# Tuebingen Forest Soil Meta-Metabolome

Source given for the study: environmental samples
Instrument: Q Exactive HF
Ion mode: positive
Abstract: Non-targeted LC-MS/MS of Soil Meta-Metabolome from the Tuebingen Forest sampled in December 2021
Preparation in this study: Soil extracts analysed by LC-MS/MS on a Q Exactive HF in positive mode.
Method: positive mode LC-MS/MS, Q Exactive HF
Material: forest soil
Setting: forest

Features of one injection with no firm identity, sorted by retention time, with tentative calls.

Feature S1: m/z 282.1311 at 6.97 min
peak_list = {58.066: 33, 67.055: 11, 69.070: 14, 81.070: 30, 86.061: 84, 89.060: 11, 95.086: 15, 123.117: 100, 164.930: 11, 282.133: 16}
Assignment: Fragments with one fitting formula: 123.117 C9H15+, 95.086 C7H11+, 86.061 C4H8NO+, 81.070 C6H9+, 58.066 C3H8N+.

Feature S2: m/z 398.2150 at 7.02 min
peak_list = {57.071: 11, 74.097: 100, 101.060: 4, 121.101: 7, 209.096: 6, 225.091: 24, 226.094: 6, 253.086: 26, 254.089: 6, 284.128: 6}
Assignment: Formula candidates: C24H32NO2S+ (45% of fragment height). Fragments with one fitting formula: 121.101 C9H13+, 74.097 C4H12N+.

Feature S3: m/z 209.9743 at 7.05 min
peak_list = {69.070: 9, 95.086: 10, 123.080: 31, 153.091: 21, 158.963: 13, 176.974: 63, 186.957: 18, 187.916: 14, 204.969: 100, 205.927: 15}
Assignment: No annotation.

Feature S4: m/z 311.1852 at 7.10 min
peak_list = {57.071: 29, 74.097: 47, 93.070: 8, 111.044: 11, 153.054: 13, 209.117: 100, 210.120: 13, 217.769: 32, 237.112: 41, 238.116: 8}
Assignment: Ion C17H27O5+, likely [M+H]+ of C17H26O5; structure open. This scan alone may not settle the call.

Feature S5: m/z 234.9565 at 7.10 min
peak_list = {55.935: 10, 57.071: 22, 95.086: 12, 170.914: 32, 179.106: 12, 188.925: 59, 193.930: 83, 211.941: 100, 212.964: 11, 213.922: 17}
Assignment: Likely iron adduct ion: FeC5H8N2O3Cl+.

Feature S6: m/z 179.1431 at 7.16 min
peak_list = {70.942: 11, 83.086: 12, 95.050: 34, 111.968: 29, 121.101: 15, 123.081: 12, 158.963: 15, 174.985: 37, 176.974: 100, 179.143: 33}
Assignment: Fragments: 121.101 C9H13+, 95.050 C6H7O+. Ion C12H19O+, likely [M+H]+ of C12H18O; structure open. Much of the strong signal is not assigned to this ion.

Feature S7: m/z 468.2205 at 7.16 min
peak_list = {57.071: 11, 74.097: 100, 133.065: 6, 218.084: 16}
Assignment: Best ion formula, uncertain: C21H35NNaO9+. This ion alone may not settle the call.

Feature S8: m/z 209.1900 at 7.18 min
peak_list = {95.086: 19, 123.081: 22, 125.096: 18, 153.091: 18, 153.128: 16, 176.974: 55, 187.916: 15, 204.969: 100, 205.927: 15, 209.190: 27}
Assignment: Fragments: 153.128 C10H17O+, 125.096 C8H13O+, 123.081 C8H11O+, 95.086 C7H11+. Best ion formula, uncertain: C14H25O+. Much of the strong signal is not assigned to this ion.

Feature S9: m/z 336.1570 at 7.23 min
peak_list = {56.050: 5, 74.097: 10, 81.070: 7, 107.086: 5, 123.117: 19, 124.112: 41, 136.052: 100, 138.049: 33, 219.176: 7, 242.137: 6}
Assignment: Peaks explained: 136.052 C5H11ClNO+, 124.112 C8H14N+, 123.117 C9H15+. Best ion formula, uncertain: C15H27ClNO5+.
Ranked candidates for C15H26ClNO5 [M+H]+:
  CC1(C)CC(OC(=O)CCC(=O)O)CC(C)(C)N1OCCCl (in silico), p=15%
  not listed, p=85%

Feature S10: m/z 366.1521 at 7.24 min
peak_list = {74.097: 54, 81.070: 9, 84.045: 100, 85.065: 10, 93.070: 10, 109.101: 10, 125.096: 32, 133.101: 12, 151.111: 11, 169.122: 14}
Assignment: Formula candidates: C16H25NNaO7+ (72% of fragment height); C22H24NO2S+ (72% of fragment height). Fragments with one fitting formula: 125.096 C8H13O+, 93.070 C7H9+, 85.065 C5H9O+, 84.045 C4H6NO+, 74.097 C4H12N+.

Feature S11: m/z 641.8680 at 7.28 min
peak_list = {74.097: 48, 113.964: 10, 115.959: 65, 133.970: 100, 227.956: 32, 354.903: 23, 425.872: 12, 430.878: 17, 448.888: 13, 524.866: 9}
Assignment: Reads as inorganic or metal-containing ion.

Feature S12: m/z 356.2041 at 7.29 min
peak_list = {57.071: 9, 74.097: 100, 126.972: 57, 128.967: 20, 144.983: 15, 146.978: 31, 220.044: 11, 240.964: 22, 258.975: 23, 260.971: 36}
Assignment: Fragments with one fitting formula: 74.097 C4H12N+, 57.071 C4H9+.

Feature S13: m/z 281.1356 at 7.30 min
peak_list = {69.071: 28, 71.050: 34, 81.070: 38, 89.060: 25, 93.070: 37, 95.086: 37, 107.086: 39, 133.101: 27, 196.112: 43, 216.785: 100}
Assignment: Fragments with one fitting formula: 107.086 C8H11+, 95.086 C7H11+, 93.070 C7H9+, 89.060 C4H9O2+, 81.070 C6H9+.

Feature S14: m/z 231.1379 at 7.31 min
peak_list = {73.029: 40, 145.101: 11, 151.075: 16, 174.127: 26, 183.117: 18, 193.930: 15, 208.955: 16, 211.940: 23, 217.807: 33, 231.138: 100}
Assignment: Fragments: 183.117 C14H15+, 151.075 C9H11O2+, 145.101 C11H13+, 73.029 C3H5O2+. Best ion formula, uncertain: C15H19O2+.

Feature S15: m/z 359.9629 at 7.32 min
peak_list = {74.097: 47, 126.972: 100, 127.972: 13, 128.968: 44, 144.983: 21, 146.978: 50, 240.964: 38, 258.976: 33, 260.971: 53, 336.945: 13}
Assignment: Reads as inorganic or metal-containing ion.

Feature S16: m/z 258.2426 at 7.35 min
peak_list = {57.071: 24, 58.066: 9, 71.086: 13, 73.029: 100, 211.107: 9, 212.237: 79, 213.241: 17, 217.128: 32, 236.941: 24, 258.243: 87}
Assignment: Main product ions: 212.237 C14H30N+, 73.029 C3H5O2+, 71.086 C5H11+, 57.071 C4H9+. Ion C15H32NO2+, likely [M+H]+ of C15H31NO2; structure open.

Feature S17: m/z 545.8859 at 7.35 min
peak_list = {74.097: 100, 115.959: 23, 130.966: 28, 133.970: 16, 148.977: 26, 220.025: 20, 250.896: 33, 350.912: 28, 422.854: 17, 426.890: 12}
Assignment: Reads as inorganic or metal-containing ion.

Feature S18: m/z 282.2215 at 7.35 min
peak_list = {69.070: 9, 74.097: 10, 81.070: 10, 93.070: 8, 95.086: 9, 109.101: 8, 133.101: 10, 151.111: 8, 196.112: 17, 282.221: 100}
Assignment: Best ion formula, uncertain: C20H28N+.

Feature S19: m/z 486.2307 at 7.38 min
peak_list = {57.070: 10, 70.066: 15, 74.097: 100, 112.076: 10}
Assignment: Formula candidates: C27H36NO5S+ (65% of fragment height). Fragments with one fitting formula: 112.076 C6H10NO+, 74.097 C4H12N+, 70.066 C4H8N+, 57.070 C4H9+.

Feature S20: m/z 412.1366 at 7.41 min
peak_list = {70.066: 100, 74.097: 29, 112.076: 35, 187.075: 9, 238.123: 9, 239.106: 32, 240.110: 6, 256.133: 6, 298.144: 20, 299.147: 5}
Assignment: Fragments with one fitting formula: 112.076 C6H10NO+, 74.097 C4H12N+, 70.066 C4H8N+.

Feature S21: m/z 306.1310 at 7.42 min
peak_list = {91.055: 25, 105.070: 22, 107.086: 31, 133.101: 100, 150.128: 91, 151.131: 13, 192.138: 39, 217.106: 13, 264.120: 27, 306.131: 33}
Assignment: Fragments with one fitting formula: 150.128 C10H16N+, 133.101 C10H13+, 107.086 C8H11+, 105.070 C8H9+, 91.055 C7H7+.

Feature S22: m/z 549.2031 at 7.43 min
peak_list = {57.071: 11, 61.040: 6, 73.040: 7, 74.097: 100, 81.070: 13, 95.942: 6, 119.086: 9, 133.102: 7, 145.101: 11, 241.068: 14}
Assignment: Fragments with one fitting formula: 133.102 C10H13+, 119.086 C9H11+, 81.070 C6H9+, 74.097 C4H12N+.

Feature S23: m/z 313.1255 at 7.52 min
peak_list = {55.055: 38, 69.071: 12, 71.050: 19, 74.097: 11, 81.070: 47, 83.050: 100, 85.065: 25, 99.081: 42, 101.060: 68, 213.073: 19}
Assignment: Best ion formula, uncertain: C13H22NaO7+. This spectrum alone may not be enough to confirm it.

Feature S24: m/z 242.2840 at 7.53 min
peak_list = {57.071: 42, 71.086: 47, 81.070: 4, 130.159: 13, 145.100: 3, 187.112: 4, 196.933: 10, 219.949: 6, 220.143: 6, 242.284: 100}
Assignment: The ion is C16H36N+. This scan alone may not settle the call.

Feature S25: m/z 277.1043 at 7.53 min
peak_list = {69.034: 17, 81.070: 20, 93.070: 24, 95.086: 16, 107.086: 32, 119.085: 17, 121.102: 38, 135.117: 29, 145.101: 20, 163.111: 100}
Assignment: Best ion formula, uncertain: C13H18NaO5+. This spectrum alone may not be enough to confirm it.

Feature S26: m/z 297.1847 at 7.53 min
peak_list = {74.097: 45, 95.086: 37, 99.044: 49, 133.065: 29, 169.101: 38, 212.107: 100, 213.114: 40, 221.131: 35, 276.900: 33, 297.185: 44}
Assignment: Fragment formulas: 169.101 C13H13+, 133.065 C9H9O+, 99.044 C5H7O2+, 95.086 C7H11+. Best ion formula, uncertain: C20H25O2+.

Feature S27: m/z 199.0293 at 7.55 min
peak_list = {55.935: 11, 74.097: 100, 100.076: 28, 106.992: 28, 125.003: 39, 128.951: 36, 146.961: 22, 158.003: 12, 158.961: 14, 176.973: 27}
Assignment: No confident match or formula.

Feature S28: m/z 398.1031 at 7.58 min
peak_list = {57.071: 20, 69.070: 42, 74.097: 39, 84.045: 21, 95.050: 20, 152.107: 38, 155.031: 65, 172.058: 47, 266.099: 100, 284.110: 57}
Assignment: Formula candidates: C19H19F3NO3S+ (88% of fragment height). Fragments with one fitting formula: 152.107 C9H14NO+, 95.050 C6H7O+, 84.045 C4H6NO+, 74.097 C4H12N+, 69.070 C5H9+.

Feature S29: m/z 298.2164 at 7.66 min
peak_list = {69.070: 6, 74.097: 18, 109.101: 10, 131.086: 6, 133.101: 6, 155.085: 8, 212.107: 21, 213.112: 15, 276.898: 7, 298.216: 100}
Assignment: Fragment formulas: 212.107 C14H14NO+, 133.101 C10H13+, 109.101 C8H13+, 74.097 C4H12N+. Tentatively CC(C)c1ccc2c(c1)CCC1C(C)(N=C=O)CCCC21C (C20H27NO, [M+H]+).
Ranked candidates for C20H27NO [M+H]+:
  CC(C)c1ccc2c(c1)CCC1C(C)(N=C=O)CCCC21C, p=63%
  not listed, p=37%

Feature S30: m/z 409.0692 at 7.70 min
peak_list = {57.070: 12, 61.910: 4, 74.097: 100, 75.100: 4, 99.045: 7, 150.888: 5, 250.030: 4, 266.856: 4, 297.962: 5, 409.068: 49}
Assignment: Formula candidates: C17H17N2O8S+ (63% of fragment height). Fragments with one fitting formula: 99.045 C5H7O2+, 74.097 C4H12N+, 57.070 C4H9+.

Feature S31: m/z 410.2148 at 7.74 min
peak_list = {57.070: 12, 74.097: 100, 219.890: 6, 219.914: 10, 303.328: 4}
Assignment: Best ion formula, uncertain: C19H33NNaO7+. This ion alone may not settle the call.

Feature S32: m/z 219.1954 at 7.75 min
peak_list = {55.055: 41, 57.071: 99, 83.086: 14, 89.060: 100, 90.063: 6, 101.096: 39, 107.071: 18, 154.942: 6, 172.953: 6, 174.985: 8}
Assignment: Fragments: 107.071 C4H11O3+, 101.096 C6H13O+, 83.086 C6H11+, 57.071 C4H9+, 55.055 C4H7+. [M+H]+ of C12H26O3, probably 1-[2-(2-butoxyethoxy)ethoxy]butane, CCCCOCCOCCOCCCC. Likely class: Organooxygen compounds.
Ranked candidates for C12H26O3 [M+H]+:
  1-[2-(2-butoxyethoxy)ethoxy]butane, CCCCOCCOCCOCCCC, p=70%
  not listed, p=30%

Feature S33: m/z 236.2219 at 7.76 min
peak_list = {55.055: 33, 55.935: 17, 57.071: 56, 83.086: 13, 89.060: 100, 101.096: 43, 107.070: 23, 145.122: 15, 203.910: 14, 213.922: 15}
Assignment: Assigned ions: 101.096 C6H13O+, 57.071 C4H9+. [M+NH4]+ of C12H26O3, probably 1-[2-(2-butoxyethoxy)ethoxy]butane, CCCCOCCOCCOCCCC. Likely class: Organooxygen compounds.
Ranked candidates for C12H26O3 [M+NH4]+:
  1-[2-(2-butoxyethoxy)ethoxy]butane, CCCCOCCOCCOCCCC, p=72%
  not listed, p=28%

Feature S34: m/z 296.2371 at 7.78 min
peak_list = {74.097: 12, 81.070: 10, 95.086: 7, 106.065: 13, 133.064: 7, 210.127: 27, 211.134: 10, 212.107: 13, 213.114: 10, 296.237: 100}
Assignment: Best ion formula, uncertain: C21H30N+. This ion alone may not settle the call.
